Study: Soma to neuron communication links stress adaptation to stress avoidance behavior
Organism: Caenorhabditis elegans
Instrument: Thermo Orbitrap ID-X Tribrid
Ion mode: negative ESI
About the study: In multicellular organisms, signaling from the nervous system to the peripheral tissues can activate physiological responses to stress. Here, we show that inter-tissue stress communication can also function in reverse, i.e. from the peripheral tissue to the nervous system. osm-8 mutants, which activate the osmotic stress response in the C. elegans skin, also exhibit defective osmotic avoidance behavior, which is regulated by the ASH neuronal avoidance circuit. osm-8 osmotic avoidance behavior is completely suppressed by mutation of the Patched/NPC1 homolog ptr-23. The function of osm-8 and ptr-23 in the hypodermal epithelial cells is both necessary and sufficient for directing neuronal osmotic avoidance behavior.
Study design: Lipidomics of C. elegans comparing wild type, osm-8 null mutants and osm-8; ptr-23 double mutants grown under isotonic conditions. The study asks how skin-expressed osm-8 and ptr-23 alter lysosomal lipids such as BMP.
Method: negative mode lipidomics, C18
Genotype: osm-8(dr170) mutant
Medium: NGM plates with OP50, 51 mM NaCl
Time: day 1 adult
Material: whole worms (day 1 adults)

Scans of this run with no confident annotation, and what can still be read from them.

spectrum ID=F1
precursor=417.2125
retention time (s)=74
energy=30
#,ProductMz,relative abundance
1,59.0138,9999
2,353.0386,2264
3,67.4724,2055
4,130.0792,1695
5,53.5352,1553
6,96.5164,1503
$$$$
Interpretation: The ion is C20H33O9-. This scan alone may not settle the call. The spectrum may be mixed.
Peak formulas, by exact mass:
- 59.0138 = C2H3O2-
- 130.0792 = C10H10-•

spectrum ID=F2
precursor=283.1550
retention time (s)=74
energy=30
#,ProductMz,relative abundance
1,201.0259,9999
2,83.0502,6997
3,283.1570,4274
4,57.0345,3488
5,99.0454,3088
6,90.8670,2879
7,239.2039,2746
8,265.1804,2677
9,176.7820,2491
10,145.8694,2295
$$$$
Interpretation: Ion formula probably C15H23O5-. This scan alone may not settle the call. The spectrum may be mixed.

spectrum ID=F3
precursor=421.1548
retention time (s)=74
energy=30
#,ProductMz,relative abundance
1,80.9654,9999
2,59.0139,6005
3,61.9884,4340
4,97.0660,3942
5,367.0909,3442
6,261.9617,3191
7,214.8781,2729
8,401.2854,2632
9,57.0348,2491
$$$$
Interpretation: Tentative formulas, best first: C19H25N4O5S- (62% of fragment height).

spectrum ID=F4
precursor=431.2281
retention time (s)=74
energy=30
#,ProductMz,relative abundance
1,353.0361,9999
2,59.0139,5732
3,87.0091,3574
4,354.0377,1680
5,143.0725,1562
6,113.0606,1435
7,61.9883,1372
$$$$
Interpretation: The ion is C21H35O9-. This scan alone may not settle the call. Much of the strong signal is not assigned to this ion. The spectrum may be mixed.

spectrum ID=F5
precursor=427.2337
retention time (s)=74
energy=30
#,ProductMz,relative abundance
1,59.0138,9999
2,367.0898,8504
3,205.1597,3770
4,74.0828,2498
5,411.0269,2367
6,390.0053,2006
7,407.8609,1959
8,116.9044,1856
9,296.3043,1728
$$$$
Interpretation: The ion is C22H35O8-. This scan alone may not settle the call. The spectrum may be mixed.

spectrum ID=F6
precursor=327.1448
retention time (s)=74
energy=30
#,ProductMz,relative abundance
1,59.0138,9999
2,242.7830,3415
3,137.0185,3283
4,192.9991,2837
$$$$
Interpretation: The ion is C16H23O7-. This scan alone may not settle the call. The spectrum may be mixed.
Peak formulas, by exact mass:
- 59.0138 = C2H3O2-

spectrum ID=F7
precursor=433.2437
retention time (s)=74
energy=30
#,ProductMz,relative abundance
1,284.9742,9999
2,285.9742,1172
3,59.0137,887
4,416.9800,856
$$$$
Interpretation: Ion formula probably C21H37O9-. This ion alone may not settle the call. Much of the strong signal is not assigned to this ion. The spectrum may be mixed.

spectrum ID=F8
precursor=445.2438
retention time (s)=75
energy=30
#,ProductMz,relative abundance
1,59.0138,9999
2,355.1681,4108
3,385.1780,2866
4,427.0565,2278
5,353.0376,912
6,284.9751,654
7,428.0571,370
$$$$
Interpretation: Ion formula probably C22H37O9-. This ion alone may not settle the call. The spectrum may be mixed.
Peak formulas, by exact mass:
- 59.0138 = C2H3O2-

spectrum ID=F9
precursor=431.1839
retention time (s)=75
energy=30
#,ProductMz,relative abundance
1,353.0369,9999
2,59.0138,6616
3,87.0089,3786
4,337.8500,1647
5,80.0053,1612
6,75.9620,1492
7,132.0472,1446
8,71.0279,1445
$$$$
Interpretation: Unassigned. The spectrum may be mixed.

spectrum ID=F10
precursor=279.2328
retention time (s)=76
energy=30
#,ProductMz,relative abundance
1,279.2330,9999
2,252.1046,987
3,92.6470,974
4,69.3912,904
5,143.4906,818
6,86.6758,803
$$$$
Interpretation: Ion formula probably C18H31O2-. This scan alone may not settle the call.

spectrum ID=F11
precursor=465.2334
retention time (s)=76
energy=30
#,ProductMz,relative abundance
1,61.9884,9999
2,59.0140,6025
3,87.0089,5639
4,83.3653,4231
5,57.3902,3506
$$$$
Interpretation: Ion formula probably C21H37O11-. This ion alone may not settle the call. Much of the strong signal is not assigned to this ion.

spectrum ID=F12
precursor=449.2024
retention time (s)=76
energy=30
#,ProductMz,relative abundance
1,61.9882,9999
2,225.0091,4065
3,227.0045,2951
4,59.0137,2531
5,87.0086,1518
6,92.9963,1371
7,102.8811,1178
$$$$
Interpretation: The ion is C20H33O11-. This ion alone may not settle the call. Much of the strong signal is not assigned to this ion. The spectrum may be mixed.

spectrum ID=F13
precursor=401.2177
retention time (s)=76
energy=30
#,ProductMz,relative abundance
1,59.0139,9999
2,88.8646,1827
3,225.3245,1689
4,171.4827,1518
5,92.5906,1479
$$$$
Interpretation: The ion is C20H33O8-. This scan alone may not settle the call. The spectrum may be mixed.
Peak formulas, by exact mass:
- 59.0139 = C2H3O2-

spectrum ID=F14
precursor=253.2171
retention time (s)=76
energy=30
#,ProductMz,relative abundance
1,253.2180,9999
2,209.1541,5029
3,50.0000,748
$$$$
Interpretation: Tentatively the lipid FA 16:1 (C16H30O2, [M-H]-). This scan alone may not settle the call. The spectrum may be mixed.
Peak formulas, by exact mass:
- 209.1541 = C13H21O2-
- 253.2180 = C16H29O2- precursor

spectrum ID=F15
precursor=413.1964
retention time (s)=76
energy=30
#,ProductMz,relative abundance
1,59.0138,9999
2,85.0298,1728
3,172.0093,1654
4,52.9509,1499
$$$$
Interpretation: Ion formula probably C24H29O6-. The spectrum may be mixed.
Peak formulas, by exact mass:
- 59.0138 = C2H3O2-
- 85.0298 = C4H5O2-

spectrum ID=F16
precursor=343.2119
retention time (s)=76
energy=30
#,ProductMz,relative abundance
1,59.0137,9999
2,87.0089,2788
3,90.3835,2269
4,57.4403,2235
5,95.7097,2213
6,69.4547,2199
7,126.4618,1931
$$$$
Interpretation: The ion is C18H31O6-. The spectrum may be mixed.
Peak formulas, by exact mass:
- 59.0137 = C2H3O2-
- 87.0089 = C3H3O3-

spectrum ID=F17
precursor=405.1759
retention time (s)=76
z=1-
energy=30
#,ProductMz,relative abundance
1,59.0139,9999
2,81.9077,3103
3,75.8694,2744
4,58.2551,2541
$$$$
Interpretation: The ion is C18H29O10-. This scan alone may not settle the call. The spectrum may be mixed.
Peak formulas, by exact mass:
- 59.0139 = C2H3O2-

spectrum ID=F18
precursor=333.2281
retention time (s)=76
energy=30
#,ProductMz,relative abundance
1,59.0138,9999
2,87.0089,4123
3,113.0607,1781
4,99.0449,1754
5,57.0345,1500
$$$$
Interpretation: Ion formula probably C17H33O6-. The spectrum may be mixed.
Peak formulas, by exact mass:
- 57.0345 = C3H5O-
- 59.0138 = C2H3O2-
- 87.0089 = C3H3O3-
- 99.0449 = C5H7O2-
- 113.0607 = C6H9O2-

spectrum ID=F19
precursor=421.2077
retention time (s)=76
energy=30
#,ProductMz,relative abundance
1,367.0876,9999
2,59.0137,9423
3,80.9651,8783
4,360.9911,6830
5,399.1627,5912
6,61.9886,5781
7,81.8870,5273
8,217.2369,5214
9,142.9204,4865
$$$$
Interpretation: Ion formula probably C19H33O10-. This ion alone may not settle the call. Much of the strong signal is not assigned to this ion. The spectrum may be mixed.

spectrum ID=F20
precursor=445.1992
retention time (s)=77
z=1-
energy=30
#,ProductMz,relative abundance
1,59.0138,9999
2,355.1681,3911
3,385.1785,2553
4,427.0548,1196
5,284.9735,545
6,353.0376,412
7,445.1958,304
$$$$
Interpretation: Tentative formulas, best first: C21H34O8P- (59% of fragment height). If right, neutral C21H35O8P, [M-H]-. If C21H34O8P-: fragments: 385.1785 C19H30O6P-, 355.1681 C18H28O5P-, 59.0138 C2H3O2-. Mass differences fit C2H4O2 to 385.1785.

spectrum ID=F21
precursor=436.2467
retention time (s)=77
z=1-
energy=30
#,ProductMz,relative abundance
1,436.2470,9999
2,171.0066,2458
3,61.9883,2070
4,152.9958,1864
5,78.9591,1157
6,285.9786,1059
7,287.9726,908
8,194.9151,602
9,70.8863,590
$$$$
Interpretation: Ion formula probably C20H39NO7P-.
Peak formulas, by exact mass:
- 78.9591 = O3P-
- 152.9958 = C3H6O5P-
- 171.0066 = C3H8O6P-
- 436.2470 = C20H39NO7P- precursor

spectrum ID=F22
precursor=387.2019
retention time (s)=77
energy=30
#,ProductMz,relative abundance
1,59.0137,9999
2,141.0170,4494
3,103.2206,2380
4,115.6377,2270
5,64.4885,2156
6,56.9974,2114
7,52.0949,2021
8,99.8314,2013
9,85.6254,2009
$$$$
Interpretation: Ion formula probably C19H31O8-. Much of the strong signal is not assigned to this ion. The spectrum may be mixed.

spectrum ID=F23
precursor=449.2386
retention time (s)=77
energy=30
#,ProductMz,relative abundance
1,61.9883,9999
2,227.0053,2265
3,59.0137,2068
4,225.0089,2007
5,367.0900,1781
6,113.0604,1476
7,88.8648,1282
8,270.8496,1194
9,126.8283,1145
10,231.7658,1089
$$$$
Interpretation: Ion formula probably C21H37O10-. This ion alone may not settle the call. Much of the strong signal is not assigned to this ion. The spectrum may be mixed.

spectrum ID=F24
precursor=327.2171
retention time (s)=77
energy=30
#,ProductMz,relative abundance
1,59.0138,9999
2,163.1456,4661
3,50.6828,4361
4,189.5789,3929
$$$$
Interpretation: The ion is C18H31O5-. This scan alone may not settle the call. The spectrum may be mixed.

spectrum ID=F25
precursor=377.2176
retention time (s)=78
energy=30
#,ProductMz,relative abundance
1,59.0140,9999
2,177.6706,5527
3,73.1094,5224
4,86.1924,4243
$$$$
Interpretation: Ion formula probably C18H33O8-. This ion alone may not settle the call. Much of the strong signal is not assigned to this ion. The spectrum may be mixed.

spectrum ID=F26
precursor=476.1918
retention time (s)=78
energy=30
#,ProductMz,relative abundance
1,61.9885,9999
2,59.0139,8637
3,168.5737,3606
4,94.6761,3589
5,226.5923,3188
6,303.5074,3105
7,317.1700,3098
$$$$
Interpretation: Ion formula probably C24H30NO9-. The spectrum may be mixed.
Peak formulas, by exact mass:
- 59.0139 = C2H3O2-

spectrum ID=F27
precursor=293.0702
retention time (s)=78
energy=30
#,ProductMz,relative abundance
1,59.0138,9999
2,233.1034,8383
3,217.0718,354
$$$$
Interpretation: Tentative formulas, best first: C11H17O7S- (94% of fragment height). The spectrum may be mixed.

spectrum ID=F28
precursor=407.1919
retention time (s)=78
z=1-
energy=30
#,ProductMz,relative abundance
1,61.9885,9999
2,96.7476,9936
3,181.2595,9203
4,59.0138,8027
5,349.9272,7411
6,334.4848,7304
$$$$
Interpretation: The ion is C18H31O10-. This scan alone may not settle the call. Much of the strong signal is not assigned to this ion.

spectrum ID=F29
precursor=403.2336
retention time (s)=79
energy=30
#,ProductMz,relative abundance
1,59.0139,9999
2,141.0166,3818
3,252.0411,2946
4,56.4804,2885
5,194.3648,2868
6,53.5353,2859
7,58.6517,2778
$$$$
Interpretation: The ion is C20H35O8-. This scan alone may not settle the call. Much of the strong signal is not assigned to this ion. The spectrum may be mixed.

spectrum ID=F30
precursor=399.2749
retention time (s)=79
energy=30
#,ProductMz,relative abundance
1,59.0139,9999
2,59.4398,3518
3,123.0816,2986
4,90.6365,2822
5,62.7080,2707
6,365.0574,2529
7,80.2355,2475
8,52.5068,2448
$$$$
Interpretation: Ion formula probably C22H39O6-. Much of the strong signal is not assigned to this ion. The spectrum may be mixed.

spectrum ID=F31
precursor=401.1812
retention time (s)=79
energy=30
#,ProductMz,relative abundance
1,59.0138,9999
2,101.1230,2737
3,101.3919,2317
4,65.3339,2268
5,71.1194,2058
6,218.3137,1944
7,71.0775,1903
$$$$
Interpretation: Ion formula probably C19H29O9-. Much of the strong signal is not assigned to this ion. The spectrum may be mixed.

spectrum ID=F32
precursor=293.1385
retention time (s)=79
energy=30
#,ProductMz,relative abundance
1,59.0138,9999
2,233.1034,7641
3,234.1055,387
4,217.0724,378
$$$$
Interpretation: Ion formula probably C16H21O5-. The spectrum may be mixed.
Peak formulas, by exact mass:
- 59.0138 = C2H3O2-

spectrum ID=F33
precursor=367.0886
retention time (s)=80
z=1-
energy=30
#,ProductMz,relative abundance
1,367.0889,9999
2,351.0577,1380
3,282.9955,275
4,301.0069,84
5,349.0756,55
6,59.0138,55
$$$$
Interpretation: Reads as metal adduct ion.

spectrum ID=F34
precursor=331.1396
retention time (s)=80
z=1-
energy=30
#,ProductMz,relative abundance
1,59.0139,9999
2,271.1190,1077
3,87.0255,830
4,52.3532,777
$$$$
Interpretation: Ion formula probably C15H23O8-.
Peak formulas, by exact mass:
- 59.0139 = C2H3O2-
- 271.1190 = C13H19O6-
